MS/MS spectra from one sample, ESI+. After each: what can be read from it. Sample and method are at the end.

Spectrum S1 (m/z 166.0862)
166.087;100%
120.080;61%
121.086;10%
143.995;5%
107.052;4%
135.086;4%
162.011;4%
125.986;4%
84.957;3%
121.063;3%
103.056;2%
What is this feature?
Mass differences fit CH2O2 to 120.080. [M+H]+ of C9H11NO2, probably Phenylalanine, NC(Cc1ccccc1)C(=O)O. A better scan would help confirm this. RT = 0.8 min.
Structure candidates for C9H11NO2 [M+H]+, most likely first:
Phenylalanine, NC(Cc1ccccc1)C(=O)O 0.82
not listed 0.18

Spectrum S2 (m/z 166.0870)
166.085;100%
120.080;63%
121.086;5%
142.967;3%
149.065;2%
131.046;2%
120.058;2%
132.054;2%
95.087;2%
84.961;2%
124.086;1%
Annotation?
Tentative composition C9H12NO2+. A better scan would help confirm this. RT = 0.9 min.
Structure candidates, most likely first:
Cinnamic acid, O=C(O)C=Cc1ccccc1 as [M+NH4]+ 0.27
Phenylalanine, NC(Cc1ccccc1)C(=O)O as [M+H]+ 0.03
not listed 0.70

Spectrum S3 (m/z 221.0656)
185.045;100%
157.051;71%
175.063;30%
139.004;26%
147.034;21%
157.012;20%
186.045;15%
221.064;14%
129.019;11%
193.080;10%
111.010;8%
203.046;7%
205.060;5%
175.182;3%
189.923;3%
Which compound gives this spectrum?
Mass differences fit 2 H2O to 185.045. Tentative composition C8H13O7+. This spectrum alone may not be enough to confirm it. RT = 1.0 min

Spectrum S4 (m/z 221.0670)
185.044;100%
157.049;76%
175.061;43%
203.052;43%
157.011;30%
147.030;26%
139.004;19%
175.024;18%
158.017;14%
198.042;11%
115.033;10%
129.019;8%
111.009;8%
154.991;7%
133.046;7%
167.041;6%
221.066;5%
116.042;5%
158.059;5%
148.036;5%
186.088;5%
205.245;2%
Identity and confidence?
Mass differences fit CH2O2 to 175.061, C2H6O to 175.024. Low-mass fragments fit 129.019 C5H5O4+. Formula candidates: C8H13O7+ (45% of fragment height). RT = 1.3 min

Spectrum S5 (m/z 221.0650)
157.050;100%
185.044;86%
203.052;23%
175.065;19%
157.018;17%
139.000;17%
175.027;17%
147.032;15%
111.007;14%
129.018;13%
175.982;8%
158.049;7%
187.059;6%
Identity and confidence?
Mass differences fit 2 H2O to 185.044, CH2O2 + H2O to 157.050. Ion C8H13O7+, likely [M+H]+ of C8H12O7; structure open. Class: Carboxylic acids and derivatives. A better scan would help confirm this. RT = 1.3 min

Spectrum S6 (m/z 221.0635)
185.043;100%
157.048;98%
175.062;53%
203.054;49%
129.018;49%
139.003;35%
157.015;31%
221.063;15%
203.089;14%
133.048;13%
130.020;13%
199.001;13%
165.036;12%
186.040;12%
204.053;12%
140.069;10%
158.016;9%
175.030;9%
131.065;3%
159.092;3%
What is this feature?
Mass differences fit H2O to 203.054, 2 H2O to 185.043, CH2O2 + H2O to 157.048. Composition C8H13O7+; not identified further. A better scan would help confirm this. RT = 1.4 min

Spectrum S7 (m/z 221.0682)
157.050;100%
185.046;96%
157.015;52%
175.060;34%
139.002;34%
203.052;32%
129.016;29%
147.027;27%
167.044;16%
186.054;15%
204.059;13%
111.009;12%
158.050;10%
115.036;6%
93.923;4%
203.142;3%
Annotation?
Mass differences fit 2 H2O to 185.046. Formula candidates: C9H9N4O3+ (70% of fragment height); C7H14N2O4P+ (60% of fragment height). The first would be C9H8N4O3 as [M+H]+. RT = 1.4 min

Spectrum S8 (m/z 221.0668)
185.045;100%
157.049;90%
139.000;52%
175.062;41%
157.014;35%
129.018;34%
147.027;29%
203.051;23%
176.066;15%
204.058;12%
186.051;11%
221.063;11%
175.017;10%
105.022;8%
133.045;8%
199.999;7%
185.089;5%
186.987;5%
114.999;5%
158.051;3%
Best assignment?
Mass differences fit 2 H2O to 185.045, CH2O2 to 175.062. Tentative composition C8H13O7+. This ion alone may not settle the call. RT = 1.5 min

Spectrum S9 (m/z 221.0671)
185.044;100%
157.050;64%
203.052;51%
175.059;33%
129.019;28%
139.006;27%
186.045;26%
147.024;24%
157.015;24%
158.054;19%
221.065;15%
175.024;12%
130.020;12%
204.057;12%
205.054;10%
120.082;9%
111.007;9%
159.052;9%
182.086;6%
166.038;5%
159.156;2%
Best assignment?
Tentative composition C8H13O7+. This ion alone may not settle the call. RT = 1.5 min

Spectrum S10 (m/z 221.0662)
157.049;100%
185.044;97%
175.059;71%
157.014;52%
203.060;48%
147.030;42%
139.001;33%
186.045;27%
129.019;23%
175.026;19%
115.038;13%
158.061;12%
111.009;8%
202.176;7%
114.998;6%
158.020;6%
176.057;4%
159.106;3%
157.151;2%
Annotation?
Mass differences fit CH2O2 + H2O to 157.049. Tentative composition C8H13O7+. This ion alone may not settle the call. RT = 1.6 min

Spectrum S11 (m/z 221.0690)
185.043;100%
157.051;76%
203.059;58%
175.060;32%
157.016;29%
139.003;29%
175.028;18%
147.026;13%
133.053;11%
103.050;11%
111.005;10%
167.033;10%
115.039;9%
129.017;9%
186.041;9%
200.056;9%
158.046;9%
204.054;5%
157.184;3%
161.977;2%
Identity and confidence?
Mass differences fit H2O to 203.059, C2H6O to 175.028. Low-mass fragments fit 115.039 C5H7O3+, 103.050 C3H7N2O2+. RT = 1.6 min

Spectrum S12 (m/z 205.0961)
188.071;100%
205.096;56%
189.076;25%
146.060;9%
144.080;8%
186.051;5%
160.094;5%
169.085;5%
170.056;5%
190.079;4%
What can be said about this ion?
Tentative composition C11H13N2O2+. A better scan would help confirm this. RT = 1.7 min.
Structure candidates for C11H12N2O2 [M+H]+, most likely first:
2-(1H-indol-3-ylmethylamino)acetic acid, O=C(O)CNCc1c[nH]c2ccccc12 0.11
Tryptophan, NC(Cc1c[nH]c2ccccc12)C(=O)O 0.06
not listed 0.83

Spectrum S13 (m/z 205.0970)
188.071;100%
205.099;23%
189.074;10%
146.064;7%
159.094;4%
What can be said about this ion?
Mass differences fit NH3 to 188.071. [M+H]+ of C11H12N2O2, probably Tryptophan, NC(Cc1c[nH]c2ccccc12)C(=O)O. RT = 1.8 min.
Structure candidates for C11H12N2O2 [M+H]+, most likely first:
Tryptophan, NC(Cc1c[nH]c2ccccc12)C(=O)O 0.82
not listed 0.18

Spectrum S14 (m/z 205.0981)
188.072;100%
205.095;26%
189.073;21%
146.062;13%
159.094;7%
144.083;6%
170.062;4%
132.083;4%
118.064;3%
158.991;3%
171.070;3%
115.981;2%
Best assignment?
Mass differences fit NH3 to 188.072. Tentative composition C11H13N2O2+. A better scan would help confirm this. RT = 1.8 min

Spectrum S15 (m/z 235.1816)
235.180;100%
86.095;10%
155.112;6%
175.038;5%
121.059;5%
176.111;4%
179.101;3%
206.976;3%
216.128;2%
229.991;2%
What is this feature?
Tentative composition C14H23N2O+. RT = 2.1 min

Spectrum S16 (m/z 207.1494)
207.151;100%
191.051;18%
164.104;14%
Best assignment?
Tentative composition C12H19N2O+. A better scan would help confirm this. RT = 2.1 min

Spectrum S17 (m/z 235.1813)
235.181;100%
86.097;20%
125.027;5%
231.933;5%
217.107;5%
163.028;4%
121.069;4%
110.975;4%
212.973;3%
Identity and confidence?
Tentative composition C14H23N2O+. RT = 2.2 min

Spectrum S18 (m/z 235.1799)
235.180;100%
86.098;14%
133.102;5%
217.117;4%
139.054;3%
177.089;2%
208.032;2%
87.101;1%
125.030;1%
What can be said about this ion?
Ion C14H23N2O+, likely [M+H]+ of C14H22N2O; structure open. RT = 2.2 min

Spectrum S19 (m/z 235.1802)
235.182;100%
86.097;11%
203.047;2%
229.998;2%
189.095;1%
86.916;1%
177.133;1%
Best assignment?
Ion C14H23N2O+, likely [M+H]+ of C14H22N2O; structure open. RT = 2.2 min

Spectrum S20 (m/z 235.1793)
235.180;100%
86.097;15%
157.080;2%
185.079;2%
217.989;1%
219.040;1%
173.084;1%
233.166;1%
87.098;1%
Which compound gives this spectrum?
Ion C14H23N2O+, likely [M+H]+ of C14H22N2O; structure open. A better scan would help confirm this. RT = 2.2 min

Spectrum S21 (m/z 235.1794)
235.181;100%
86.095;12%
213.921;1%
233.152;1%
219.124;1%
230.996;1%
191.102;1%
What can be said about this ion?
Composition C14H23N2O+; not identified further. A better scan would help confirm this. RT = 2.2 min

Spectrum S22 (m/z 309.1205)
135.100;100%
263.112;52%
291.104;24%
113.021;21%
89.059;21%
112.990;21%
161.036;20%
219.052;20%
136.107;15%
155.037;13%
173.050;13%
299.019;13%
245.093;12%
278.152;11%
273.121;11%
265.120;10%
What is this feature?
Tentative composition C12H21O9+. A better scan would help confirm this. Much of the strong signal is not assigned to this ion. RT = 2.3 min

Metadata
Organism: Homo sapiens
Instrument: maXis
Preparation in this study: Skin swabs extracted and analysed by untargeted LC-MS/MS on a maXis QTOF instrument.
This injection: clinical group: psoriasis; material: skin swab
Dataset: Skin psoriasis molecular cartography study - full data - Subject 1-22
Keywords: Skin, Psoriasis
MassIVE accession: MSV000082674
